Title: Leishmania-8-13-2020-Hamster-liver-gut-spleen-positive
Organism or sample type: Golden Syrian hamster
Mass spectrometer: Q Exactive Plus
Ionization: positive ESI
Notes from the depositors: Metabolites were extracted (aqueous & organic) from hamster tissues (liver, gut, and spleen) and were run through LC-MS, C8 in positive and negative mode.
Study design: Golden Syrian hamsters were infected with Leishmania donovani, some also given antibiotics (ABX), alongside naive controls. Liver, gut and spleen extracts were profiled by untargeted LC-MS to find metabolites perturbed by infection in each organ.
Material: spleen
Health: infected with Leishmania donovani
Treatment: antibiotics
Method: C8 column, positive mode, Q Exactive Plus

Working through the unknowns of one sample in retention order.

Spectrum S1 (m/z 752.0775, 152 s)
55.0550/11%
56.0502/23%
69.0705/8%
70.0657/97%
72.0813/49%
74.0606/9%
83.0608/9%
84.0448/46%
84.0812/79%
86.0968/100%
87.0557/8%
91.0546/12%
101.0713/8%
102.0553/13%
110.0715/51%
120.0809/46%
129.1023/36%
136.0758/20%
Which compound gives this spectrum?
Low-mass fragments fit 120.0809 C8H10N+, 110.0715 C5H8N3+, 102.0553 C4H8NO2+, 101.0713 C4H9N2O+, 91.0546 C7H7+, 87.0557 C3H7N2O+, 86.0968 C5H12N+, 84.0812 C5H10N+, 84.0448 C4H6NO+, 83.0608 C4H7N2+, 74.0606 C3H8NO+, 72.0813 C4H10N+, 70.0657 C4H8N+, 69.0705 C5H9+, 56.0502 C3H6N+, 55.0550 C4H7+. Possible markers: 120.0809 (phenylalanine immonium), 110.0715 (histidine immonium), 84.0812 (lysine or pipecolate immonium).

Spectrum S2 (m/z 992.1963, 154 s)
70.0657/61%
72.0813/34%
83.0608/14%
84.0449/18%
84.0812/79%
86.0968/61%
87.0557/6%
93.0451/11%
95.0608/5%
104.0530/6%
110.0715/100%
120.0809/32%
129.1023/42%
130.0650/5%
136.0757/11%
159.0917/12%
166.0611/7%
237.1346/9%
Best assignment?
Low-mass fragments fit 159.0917 C10H11N2+, 130.0650 C9H8N+, 120.0809 C8H10N+, 110.0715 C5H8N3+, 95.0608 C5H7N2+, 93.0451 C5H5N2+, 87.0557 C3H7N2O+, 86.0968 C5H12N+, 84.0812 C5H10N+, 84.0449 C4H6NO+, 83.0608 C4H7N2+, 72.0813 C4H10N+, 70.0657 C4H8N+. Possible markers: 120.0809 (phenylalanine immonium), 110.0715 (histidine immonium), 86.0968 (leucine or isoleucine immonium).

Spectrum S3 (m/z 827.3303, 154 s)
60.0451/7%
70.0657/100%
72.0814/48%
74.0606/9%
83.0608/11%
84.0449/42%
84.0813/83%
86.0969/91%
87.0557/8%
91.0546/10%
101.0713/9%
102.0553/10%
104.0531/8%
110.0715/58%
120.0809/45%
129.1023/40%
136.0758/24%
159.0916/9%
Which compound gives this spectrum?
Low-mass fragments fit 159.0916 C10H11N2+, 120.0809 C8H10N+, 110.0715 C5H8N3+, 102.0553 C4H8NO2+, 101.0713 C4H9N2O+, 91.0546 C7H7+, 87.0557 C3H7N2O+, 86.0969 C5H12N+, 84.0813 C5H10N+, 84.0449 C4H6NO+, 83.0608 C4H7N2+, 74.0606 C3H8NO+, 72.0814 C4H10N+, 70.0657 C4H8N+, 60.0451 C2H6NO+. Possible markers: 120.0809 (phenylalanine immonium), 110.0715 (histidine immonium), 84.0813 (lysine or pipecolate immonium).

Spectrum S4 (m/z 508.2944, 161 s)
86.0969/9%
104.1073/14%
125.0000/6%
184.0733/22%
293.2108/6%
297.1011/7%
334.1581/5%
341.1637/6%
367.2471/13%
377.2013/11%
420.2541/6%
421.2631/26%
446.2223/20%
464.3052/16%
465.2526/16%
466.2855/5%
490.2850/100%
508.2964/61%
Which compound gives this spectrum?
Neutral losses: H2O to 490.2850, CO2 to 464.3052. Low-mass fragments fit 104.1073 C5H14NO+, 86.0969 C5H12N+.

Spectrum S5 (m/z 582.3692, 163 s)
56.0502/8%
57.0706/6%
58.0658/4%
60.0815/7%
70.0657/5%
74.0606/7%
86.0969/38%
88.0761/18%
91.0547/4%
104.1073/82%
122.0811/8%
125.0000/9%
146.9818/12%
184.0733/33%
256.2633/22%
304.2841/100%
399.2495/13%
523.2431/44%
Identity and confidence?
Low-mass fragments fit 122.0811 C4H12NO3+, 104.1073 C5H14NO+, 88.0761 C4H10NO+, 86.0969 C5H12N+, 74.0606 C3H8NO+, 60.0815 C3H10N+, 57.0706 C4H9+, 56.0502 C3H6N+. Possible markers: 104.1073 (choline).

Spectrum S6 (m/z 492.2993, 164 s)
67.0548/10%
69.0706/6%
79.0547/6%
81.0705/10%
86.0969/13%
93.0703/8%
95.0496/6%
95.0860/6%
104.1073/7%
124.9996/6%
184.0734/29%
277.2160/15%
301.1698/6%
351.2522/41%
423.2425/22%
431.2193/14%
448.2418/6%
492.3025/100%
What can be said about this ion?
Ranked ion formulas (unconfirmed): C24H48NO5P2+ 0.15. Low-mass fragments fit 104.1073 C5H14NO+, 95.0860 C7H11+, 95.0496 C6H7O+, 93.0703 C7H9+, 86.0969 C5H12N+, 81.0705 C6H9+, 79.0547 C6H7+, 69.0706 C5H9+, 67.0548 C5H7+. Possible markers: 104.1073 (choline).

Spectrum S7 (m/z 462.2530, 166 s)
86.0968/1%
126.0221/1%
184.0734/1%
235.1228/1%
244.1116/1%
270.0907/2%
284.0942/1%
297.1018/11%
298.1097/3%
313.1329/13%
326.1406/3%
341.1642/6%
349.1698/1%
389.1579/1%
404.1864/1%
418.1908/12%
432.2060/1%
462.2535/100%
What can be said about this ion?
Ranked ion formulas (unconfirmed): C31H32N3O+ 0.51. The first would be C31H31N3O as [M+H]+. If C31H32N3O+: main product ions: 432.2060 C29H26N3O+, 418.1908 C28H24N3O+, 349.1698 C25H21N2+, 341.1642 C23H21N2O+, 313.1329 C21H17N2O+, 297.1018 C20H13N2O+, 270.0907 C19H12NO+, 244.1116 C18H14N+, 235.1228 C16H15N2+, 86.0968 C5H12N+.

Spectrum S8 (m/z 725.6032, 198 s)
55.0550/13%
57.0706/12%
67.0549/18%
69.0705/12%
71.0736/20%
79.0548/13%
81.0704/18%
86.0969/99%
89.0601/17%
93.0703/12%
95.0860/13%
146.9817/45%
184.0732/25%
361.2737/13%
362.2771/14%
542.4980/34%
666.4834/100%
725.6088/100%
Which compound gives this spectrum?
Low-mass fragments fit 95.0860 C7H11+, 93.0703 C7H9+, 89.0601 C4H9O2+, 86.0969 C5H12N+, 81.0704 C6H9+, 79.0548 C6H7+, 69.0705 C5H9+, 67.0549 C5H7+, 57.0706 C4H9+, 55.0550 C4H7+. Possible markers: 89.0601 (polyethylene glycol unit).
